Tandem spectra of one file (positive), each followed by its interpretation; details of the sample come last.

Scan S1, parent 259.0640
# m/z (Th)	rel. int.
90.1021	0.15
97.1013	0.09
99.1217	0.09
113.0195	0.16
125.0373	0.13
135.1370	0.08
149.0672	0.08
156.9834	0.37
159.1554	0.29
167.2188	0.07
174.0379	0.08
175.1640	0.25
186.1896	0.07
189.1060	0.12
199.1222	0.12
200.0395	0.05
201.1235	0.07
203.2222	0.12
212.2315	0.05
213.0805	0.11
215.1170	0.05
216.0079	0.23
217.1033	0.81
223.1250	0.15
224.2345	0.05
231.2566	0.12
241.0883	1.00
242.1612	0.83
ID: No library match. Formula: undetermined. Low-mass fragments fit 97.1013 C7H13+. Retention time: 84.1 min.

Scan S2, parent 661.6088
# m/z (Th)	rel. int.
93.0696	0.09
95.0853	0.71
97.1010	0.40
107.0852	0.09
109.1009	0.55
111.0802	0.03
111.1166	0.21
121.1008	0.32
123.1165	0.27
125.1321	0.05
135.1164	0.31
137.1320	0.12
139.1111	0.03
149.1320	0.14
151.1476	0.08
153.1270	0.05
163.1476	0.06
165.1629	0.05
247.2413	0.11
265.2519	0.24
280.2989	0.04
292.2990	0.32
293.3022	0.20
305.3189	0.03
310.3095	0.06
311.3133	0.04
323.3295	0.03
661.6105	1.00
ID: Tentative composition C43H81O4+. Confidence 0.56. Retention time: 67.1 min.
Fragment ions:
  661.6105 C43H81O4+ (precursor)
  323.3295 C22H43O+
  265.2519 C18H33O+
  247.2413 C18H31+
  165.1629 C12H21+
  163.1476 C12H19+
  153.1270 C10H17O+
  151.1476 C11H19+
  149.1320 C11H17+
  139.1111 C9H15O+
  137.1320 C10H17+
  135.1164 C10H15+
  125.1321 C9H17+
  123.1165 C9H15+
  121.1008 C9H13+
  111.1166 C8H15+
  111.0802 C7H11O+
  109.1009 C8H13+
  107.0852 C8H11+
  97.1010 C7H13+
  95.0853 C7H11+
  93.0696 C7H9+

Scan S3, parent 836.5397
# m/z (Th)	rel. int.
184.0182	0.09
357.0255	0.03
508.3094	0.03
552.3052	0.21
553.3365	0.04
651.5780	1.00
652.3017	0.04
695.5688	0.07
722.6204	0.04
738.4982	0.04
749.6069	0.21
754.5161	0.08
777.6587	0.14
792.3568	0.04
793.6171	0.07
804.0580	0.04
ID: Tentative composition C46H79NO10P+. Retention time: 82.3 min.

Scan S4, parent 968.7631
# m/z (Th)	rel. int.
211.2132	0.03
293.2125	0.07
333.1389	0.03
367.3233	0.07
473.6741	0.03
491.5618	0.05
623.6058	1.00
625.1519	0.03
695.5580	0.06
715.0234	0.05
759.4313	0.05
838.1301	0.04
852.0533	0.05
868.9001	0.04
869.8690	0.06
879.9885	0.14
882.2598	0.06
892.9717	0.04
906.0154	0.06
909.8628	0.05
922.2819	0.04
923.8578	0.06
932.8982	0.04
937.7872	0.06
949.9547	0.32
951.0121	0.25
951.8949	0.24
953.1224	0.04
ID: Composition C63H102NO6+; not identified further. This scan alone may not settle the call. Retention time: 69.0 min.

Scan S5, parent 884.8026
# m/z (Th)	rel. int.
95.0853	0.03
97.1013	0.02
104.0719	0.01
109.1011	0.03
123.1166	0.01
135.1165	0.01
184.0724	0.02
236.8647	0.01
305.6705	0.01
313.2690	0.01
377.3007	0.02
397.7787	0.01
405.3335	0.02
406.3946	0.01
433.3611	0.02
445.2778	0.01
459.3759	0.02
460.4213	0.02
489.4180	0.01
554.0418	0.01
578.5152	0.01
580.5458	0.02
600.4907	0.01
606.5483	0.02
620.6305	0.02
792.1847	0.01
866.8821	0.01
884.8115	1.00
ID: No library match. Formula: undetermined. Low-mass fragments fit 135.1165 C10H15+, 123.1166 C9H15+, 109.1011 C8H13+, 97.1013 C7H13+, 95.0853 C7H11+. Retention time: 72.0 min.

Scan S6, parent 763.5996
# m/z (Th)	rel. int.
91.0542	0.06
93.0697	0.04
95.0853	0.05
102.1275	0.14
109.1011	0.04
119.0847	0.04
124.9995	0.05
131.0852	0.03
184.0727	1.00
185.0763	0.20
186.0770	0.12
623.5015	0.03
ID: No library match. Formula: undetermined. Low-mass fragments fit 102.1275 C6H16N+, 95.0853 C7H11+, 91.0542 C7H7+. Retention time: 75.0 min.

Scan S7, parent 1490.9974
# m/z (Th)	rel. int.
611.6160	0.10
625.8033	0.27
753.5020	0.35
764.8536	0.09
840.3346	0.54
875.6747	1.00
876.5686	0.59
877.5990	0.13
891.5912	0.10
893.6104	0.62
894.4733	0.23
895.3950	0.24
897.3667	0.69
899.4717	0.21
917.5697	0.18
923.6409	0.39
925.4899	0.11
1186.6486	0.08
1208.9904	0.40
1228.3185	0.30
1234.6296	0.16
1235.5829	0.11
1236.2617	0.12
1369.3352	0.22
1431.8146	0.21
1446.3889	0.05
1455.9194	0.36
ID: Tentative composition C83H146NO17P2+. Some main peaks are unassigned, so the spectrum may be mixed. Retention time: 65.1 min.

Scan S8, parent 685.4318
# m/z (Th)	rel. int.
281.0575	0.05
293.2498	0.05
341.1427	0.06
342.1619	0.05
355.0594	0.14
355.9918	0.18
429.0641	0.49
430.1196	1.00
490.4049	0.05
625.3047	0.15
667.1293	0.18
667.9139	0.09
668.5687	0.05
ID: Composition C42H63NaO4P+; not identified further. This ion alone may not settle the call. Retention time: 87.3 min.

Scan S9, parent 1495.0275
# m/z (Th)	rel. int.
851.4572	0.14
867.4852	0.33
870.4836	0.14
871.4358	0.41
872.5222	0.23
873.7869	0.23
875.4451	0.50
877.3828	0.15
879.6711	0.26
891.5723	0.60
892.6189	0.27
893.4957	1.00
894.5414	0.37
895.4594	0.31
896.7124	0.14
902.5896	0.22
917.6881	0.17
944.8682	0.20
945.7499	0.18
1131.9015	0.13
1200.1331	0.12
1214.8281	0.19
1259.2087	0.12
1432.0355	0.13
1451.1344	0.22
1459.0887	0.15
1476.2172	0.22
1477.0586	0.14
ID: Tentative composition C83H150NO17P2+. Some main peaks are unassigned, so the spectrum may be mixed. Retention time: 67.4 min.

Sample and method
Organism or sample type: Mus musculus
MS platform: LTQ Orbitrap Velos
Strain: C57BL/6J
Treatment: West Nile virus E218A mutant
Time: 2 days
Extract: MPLEx chloroform/methanol, lipid phase
Material: brain cortex
Method: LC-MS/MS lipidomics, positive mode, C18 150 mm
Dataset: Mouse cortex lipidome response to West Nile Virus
Keywords: omics, lipidomics, WNV
